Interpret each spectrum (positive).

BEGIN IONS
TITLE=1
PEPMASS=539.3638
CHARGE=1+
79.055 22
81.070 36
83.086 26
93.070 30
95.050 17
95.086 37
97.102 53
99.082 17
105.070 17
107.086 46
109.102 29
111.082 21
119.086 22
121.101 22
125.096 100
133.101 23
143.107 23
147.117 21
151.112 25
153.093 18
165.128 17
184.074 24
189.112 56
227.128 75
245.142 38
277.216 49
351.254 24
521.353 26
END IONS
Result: Mass differences fit H2O to 521.353. Low-mass fragments fit 165.128 C11H17O+, 147.117 C11H15+, 133.101 C10H13+, 125.096 C8H13O+, 121.101 C9H13+, 119.086 C9H11+, 109.102 C8H13+, 107.086 C8H11+, 105.070 C8H9+, 97.102 C7H13+, 95.086 C7H11+, 95.050 C6H7O+, 93.070 C7H9+, 83.086 C6H11+, 81.070 C6H9+, 79.055 C6H7+. Tentative formulas, best first: C28H51N4O4S+, score 0.10. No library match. Eluted at 4.5 min.

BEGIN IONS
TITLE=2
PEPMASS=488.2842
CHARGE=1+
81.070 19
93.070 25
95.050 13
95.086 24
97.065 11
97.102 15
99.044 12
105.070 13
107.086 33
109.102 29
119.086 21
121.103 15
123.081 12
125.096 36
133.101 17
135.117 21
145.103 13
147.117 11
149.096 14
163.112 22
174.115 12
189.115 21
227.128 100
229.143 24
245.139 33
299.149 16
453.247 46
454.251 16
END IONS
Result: Mass differences fit H2O + NH3 to 453.247. Tentative formulas, best first: C24H42NO9+, score 0.67. Top candidate: [M+NH4]+ of C24H38O9. If C24H42NO9+: fragments: 453.247 C24H37O8+, 299.149 C15H23O6+, 245.139 C12H21O5+, 229.143 C12H21O4+, 227.128 C12H19O4+, 163.112 C11H15O+, 149.096 C10H13O+, 147.117 C11H15+, 135.117 C10H15+, 133.101 C10H13+, 125.096 C8H13O+, 123.081 C8H11O+, 119.086 C9H11+, 109.102 C8H13+, 107.086 C8H11+, 105.070 C8H9+, 99.044 C5H7O2+, 97.102 C7H13+, 97.065 C6H9O+, 95.086 C7H11+, 95.050 C6H7O+, 93.070 C7H9+, 81.070 C6H9+. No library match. Eluted at 4.5 min.

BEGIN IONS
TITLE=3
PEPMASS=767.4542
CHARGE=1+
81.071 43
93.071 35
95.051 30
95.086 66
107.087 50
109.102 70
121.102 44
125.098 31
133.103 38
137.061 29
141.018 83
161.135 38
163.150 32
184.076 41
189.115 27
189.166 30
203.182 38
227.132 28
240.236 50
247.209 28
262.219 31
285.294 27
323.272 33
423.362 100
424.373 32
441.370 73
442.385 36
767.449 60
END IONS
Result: Low-mass fragments fit 121.102 C9H13+, 109.102 C8H13+, 95.086 C7H11+. Formula: undetermined. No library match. Eluted at 4.5 min.

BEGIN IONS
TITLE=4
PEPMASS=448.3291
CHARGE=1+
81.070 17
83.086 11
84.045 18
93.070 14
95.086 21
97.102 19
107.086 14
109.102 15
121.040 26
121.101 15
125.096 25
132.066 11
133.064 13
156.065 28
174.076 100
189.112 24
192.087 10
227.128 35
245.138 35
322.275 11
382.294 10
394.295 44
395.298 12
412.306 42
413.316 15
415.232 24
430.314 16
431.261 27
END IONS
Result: Low-mass fragments fit 132.066 C5H10NO3+, 125.096 C8H13O+, 121.101 C9H13+, 109.102 C8H13+, 107.086 C8H11+, 97.102 C7H13+, 95.086 C7H11+, 93.070 C7H9+, 84.045 C4H6NO+, 83.086 C6H11+, 81.070 C6H9+. Commonly read as 84.045 (glutamate or glutamine fragment), though other structures fit. Tentative formulas, best first: C23H46NO7+, score 0.21. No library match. Eluted at 4.5 min.

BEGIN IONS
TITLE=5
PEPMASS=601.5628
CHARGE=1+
240.232 100 C15H30NO+
241.235 18
301.285 45 C17H37N2O2+
302.288 10
END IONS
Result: Best ion formula, uncertain: C34H73N4O4+. Estimated probability 0.87. Eluted at 4.5 min.
Ranked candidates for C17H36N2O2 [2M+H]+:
lauramidopropyl dimethylamine oxide, CCCCCCCCCCCC(=O)NCCC[N+](C)(C)[O-]: 0.30
none of these: 0.70

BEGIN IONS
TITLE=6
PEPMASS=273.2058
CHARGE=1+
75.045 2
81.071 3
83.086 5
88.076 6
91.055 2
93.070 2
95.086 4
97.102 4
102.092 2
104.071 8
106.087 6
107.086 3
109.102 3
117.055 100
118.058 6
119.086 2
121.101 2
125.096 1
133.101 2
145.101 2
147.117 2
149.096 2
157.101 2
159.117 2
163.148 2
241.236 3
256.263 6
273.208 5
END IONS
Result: Low-mass fragments fit 117.055 C5H9O3+. Tentative formulas, best first: C15H29O4+, score 0.37. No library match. Eluted at 4.6 min.

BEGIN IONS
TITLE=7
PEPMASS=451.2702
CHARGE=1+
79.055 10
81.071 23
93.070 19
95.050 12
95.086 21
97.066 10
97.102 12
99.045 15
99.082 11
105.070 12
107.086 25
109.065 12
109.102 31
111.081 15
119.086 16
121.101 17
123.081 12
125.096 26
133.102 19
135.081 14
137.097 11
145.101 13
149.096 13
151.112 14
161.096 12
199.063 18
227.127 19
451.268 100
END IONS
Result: Low-mass fragments fit 145.101 C11H13+, 135.081 C9H11O+, 133.102 C10H13+, 125.096 C8H13O+, 123.081 C8H11O+, 121.101 C9H13+, 119.086 C9H11+, 111.081 C7H11O+, 109.102 C8H13+, 109.065 C7H9O+, 107.086 C8H11+, 105.070 C8H9+, 99.045 C5H7O2+, 97.102 C7H13+, 95.086 C7H11+, 95.050 C6H7O+, 93.070 C7H9+, 81.071 C6H9+. Tentative formulas, best first: C26H35N4O3+, score 0.41; C25H39O7+, score 0.40. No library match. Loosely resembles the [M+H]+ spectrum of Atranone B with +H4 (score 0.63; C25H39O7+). Eluted at 4.6 min.

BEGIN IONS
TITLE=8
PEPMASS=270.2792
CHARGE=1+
81.070 12 C6H9+
83.086 5 C6H11+
85.065 5 C5H9O+
85.102 7 C6H13+
93.070 3
95.086 17 C7H11+
97.102 5 C7H13+
99.081 2
104.071 7
107.086 2
109.102 6 C8H13+
111.117 2
119.086 2
121.101 3
123.117 3
133.101 4
135.117 2
137.132 4
147.117 2
155.143 6 C10H19O+
211.206 100 C14H27O+ loss of C3H9N
212.209 17
217.195 5
235.205 4
240.232 24 C15H30NO+ loss of C2H6
241.236 2
254.247 4 C16H32NO+ loss of CH4
270.279 89 C17H36NO+ precursor
END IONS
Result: C17H36NO+; most likely C17H36NO as [M]+. No structure assigned. Estimated probability 0.86. Eluted at 4.6 min.
Ranked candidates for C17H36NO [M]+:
trimethyl(5-oxotetradecyl)azanium, CCCCCCCCCC(=O)CCCC[N+](C)(C)C: 0.49
none of these: 0.51

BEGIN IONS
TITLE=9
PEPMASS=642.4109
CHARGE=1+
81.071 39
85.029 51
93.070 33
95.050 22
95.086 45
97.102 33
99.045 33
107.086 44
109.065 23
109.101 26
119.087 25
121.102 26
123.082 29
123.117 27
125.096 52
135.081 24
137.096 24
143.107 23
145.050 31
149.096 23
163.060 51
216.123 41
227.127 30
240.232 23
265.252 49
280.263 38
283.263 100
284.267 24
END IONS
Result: Low-mass fragments fit 135.081 C9H11O+, 125.096 C8H13O+, 123.117 C9H15+, 121.102 C9H13+, 109.101 C8H13+, 109.065 C7H9O+, 107.086 C8H11+, 99.045 C5H7O2+, 97.102 C7H13+, 95.086 C7H11+, 95.050 C6H7O+, 93.070 C7H9+, 85.029 C4H5O2+. Tentative formulas, best first: C36H56N3O7+, score 0.16. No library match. Eluted at 4.6 min.

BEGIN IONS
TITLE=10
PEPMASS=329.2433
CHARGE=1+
81.070 10 C6H9+
83.061 12 C4H7N2+
83.086 8 C6H11+
84.045 22 C4H6NO+
85.029 5 C4H5O2+
93.070 11 C7H9+
95.086 16 C7H11+
97.103 5
99.044 3
99.081 4 C6H11O+
101.072 8
107.086 6 C8H11+
109.101 14 C8H13+
111.081 4 C7H11O+
119.087 3
121.101 5 C9H13+
123.119 3
125.096 6 C8H13O+
129.066 39 C5H9N2O2+
130.050 100 C5H8NO3+
131.053 7
135.117 4 C10H15+
136.114 6
147.076 37 C5H11N2O3+
155.107 4
200.201 10 C12H26NO+
277.216 4
293.211 10
END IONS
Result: [M+H]+ of C17H32N2O4; probably 5-amino-2-(dodecanoylamino)-5-oxopentanoic acid, CCCCCCCCCCCC(=O)NC(CCC(N)=O)C(=O)O or a near isomer. Class: Carboxylic acids and derivatives. Estimated probability 0.87. Eluted at 4.6 min.
Ranked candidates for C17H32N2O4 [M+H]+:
5-amino-2-(dodecanoylamino)-5-oxopentanoic acid, CCCCCCCCCCCC(=O)NC(CCC(N)=O)C(=O)O: 0.87
none of these: 0.13

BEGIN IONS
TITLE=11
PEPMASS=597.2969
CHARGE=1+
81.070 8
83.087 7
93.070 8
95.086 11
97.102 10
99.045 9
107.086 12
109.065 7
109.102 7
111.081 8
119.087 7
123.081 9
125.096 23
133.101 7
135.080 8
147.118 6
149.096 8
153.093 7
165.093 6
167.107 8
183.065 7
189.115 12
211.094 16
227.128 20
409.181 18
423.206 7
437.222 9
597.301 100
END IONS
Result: Low-mass fragments fit 149.096 C10H13O+, 133.101 C10H13+, 125.096 C8H13O+, 123.081 C8H11O+, 111.081 C7H11O+, 109.102 C8H13+, 109.065 C7H9O+, 107.086 C8H11+, 99.045 C5H7O2+, 97.102 C7H13+, 95.086 C7H11+, 93.070 C7H9+, 81.070 C6H9+. Formula: undetermined. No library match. Eluted at 4.6 min.

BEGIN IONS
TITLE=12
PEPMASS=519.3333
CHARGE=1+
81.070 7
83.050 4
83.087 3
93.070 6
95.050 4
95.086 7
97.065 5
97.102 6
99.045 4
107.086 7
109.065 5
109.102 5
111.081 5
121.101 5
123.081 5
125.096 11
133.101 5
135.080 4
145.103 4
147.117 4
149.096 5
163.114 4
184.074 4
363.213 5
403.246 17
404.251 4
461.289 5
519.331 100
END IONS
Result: Low-mass fragments fit 149.096 C10H13O+, 147.117 C11H15+, 133.101 C10H13+, 125.096 C8H13O+, 123.081 C8H11O+, 121.101 C9H13+, 111.081 C7H11O+, 109.102 C8H13+, 109.065 C7H9O+, 107.086 C8H11+, 99.045 C5H7O2+, 97.102 C7H13+, 97.065 C6H9O+, 95.086 C7H11+, 93.070 C7H9+, 83.050 C5H7O+, 81.070 C6H9+. Tentative formulas, best first: C30H47O7+, score 0.34. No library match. Eluted at 4.6 min.

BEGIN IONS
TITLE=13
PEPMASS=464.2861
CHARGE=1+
81.071 20
83.087 38
95.086 21 C7H11+
97.102 38 C7H13+
99.045 16 C5H7O2+
107.086 29 C8H11+
111.081 32 C7H11O+
123.043 32 C7H7O2+
125.096 77 C8H13O+
135.081 18 C9H11O+
139.075 23 C8H11O2+
147.117 18 C11H15+
153.093 20
157.086 26 C8H13O3+
175.097 30 C8H15O4+
189.112 68 C9H17O4+
203.127 33 C10H19O4+
213.112 34 C11H17O4+
217.143 17 C11H21O4+
227.128 100 C12H19O4+
231.126 17 C14H17NO2+•
245.138 93 C12H21O5+
246.146 16
259.158 56
273.174 17
349.198 19
429.248 96 C22H37O8+ loss of H2O + NH3
430.251 27
END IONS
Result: Best ion formula, uncertain: C22H42NO9+. Eluted at 4.6 min.

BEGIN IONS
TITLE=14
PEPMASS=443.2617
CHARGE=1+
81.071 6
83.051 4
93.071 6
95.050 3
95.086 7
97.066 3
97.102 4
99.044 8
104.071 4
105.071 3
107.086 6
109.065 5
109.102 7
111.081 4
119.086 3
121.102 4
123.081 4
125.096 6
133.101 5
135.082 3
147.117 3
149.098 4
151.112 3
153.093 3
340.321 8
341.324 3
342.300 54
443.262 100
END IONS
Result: Low-mass fragments fit 147.117 C11H15+, 133.101 C10H13+, 125.096 C8H13O+, 123.081 C8H11O+, 121.102 C9H13+, 119.086 C9H11+, 111.081 C7H11O+, 109.102 C8H13+, 109.065 C7H9O+, 107.086 C8H11+, 104.071 C4H10NO2+, 99.044 C5H7O2+, 97.102 C7H13+, 95.086 C7H11+, 95.050 C6H7O+, 93.071 C7H9+, 81.071 C6H9+. Formula: undetermined. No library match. Eluted at 4.6 min.

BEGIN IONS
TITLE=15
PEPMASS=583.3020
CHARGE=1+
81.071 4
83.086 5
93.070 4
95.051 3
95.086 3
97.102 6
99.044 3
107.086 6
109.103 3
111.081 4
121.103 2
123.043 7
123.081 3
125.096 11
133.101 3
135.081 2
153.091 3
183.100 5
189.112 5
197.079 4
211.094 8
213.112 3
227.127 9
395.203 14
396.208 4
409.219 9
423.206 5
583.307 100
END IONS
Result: Low-mass fragments fit 135.081 C9H11O+, 133.101 C10H13+, 125.096 C8H13O+, 123.081 C8H11O+, 111.081 C7H11O+, 107.086 C8H11+, 99.044 C5H7O2+, 97.102 C7H13+, 95.086 C7H11+, 93.070 C7H9+, 83.086 C6H11+, 81.071 C6H9+. Formula: undetermined. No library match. Eluted at 4.6 min.

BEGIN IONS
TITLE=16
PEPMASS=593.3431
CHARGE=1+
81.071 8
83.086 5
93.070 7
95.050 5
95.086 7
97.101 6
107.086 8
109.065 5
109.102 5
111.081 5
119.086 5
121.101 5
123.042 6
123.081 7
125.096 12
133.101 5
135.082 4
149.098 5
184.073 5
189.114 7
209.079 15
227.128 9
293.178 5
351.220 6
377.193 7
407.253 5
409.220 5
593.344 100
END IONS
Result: Low-mass fragments fit 133.101 C10H13+, 125.096 C8H13O+, 123.081 C8H11O+, 121.101 C9H13+, 119.086 C9H11+, 111.081 C7H11O+, 109.102 C8H13+, 109.065 C7H9O+, 107.086 C8H11+, 97.101 C7H13+, 95.086 C7H11+, 95.050 C6H7O+, 93.070 C7H9+, 83.086 C6H11+, 81.071 C6H9+. Formula: undetermined. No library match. Eluted at 4.7 min.

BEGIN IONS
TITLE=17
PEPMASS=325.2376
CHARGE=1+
81.070 79 C6H9+
83.086 38 C6H11+
93.070 100 C7H9+
95.086 90 C7H11+
97.102 35 C7H13+
98.985 99
99.081 30 C6H11O+
107.086 71 C8H11+
109.065 32 C7H9O+
109.101 70 C8H13+
119.086 36 C9H11+
121.101 77 C9H13+
123.081 36 C8H11O+
125.096 38 C8H13O+
127.112 43 C8H15O+
128.071 38
133.101 44 C10H13+
135.080 58 C9H11O+
135.119 36
147.117 71 C11H15+
153.091 92 C9H13O2+
189.130 42
193.122 33 C12H17O2+
207.138 52 C13H19O2+
289.221 65
291.195 37 C18H27O3+ loss of CH6O
307.232 41
325.241 45 C19H33O4+ precursor
END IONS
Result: C19H33O4+; most likely C19H32O4 as [M+H]+. No structure assigned. Estimated probability 0.90. Eluted at 4.7 min.

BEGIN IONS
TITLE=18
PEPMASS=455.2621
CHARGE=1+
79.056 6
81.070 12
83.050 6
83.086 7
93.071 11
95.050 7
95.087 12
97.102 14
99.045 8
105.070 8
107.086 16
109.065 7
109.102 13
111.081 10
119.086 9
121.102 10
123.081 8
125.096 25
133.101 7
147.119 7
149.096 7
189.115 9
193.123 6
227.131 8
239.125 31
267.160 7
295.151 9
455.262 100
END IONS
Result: Low-mass fragments fit 149.096 C10H13O+, 133.101 C10H13+, 125.096 C8H13O+, 123.081 C8H11O+, 121.102 C9H13+, 119.086 C9H11+, 111.081 C7H11O+, 109.102 C8H13+, 109.065 C7H9O+, 107.086 C8H11+, 105.070 C8H9+, 99.045 C5H7O2+, 97.102 C7H13+, 95.050 C6H7O+, 83.086 C6H11+, 83.050 C5H7O+, 81.070 C6H9+. Formula: undetermined. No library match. Eluted at 4.7 min.

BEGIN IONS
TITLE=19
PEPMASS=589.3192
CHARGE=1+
83.086 24 C6H11+
97.102 36 C7H13+
107.086 14 C8H11+
109.102 9 C8H13+
111.081 15 C7H11O+
125.096 61 C8H13O+
139.075 11 C8H11O2+
153.091 17 C9H13O2+
157.086 10 C8H13O3+
171.102 12 C9H15O3+
175.097 20 C8H15O4+
189.112 61 C9H17O4+
193.122 8 C12H17O2+
203.107 7 C13H15O2+
213.112 33 C11H17O4+
227.128 100 C12H19O4+
228.131 13
245.138 39 C12H21O5+
293.211 12 C18H29O3+
383.206 26 C20H31O7+
397.222 15 C21H33O7+
399.238 15 C21H35O7+
401.217 34 C20H33O8+
402.220 8
415.233 15 C21H35O8+
535.287 8
553.300 15 C29H45O10+ loss of 2 H2O
571.311 12 C29H47O11+ loss of H2O
END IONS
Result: Best ion formula, uncertain: C29H49O12+. Eluted at 4.8 min.

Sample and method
Organism: Homo sapiens
Acquired on: Q Exactive
Preparation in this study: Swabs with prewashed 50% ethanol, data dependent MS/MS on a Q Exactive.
Extract: 50% ethanol swab
Material: skin or object surface swab
Project: MS Group 4 Person 4.1 through 4.4
Accession: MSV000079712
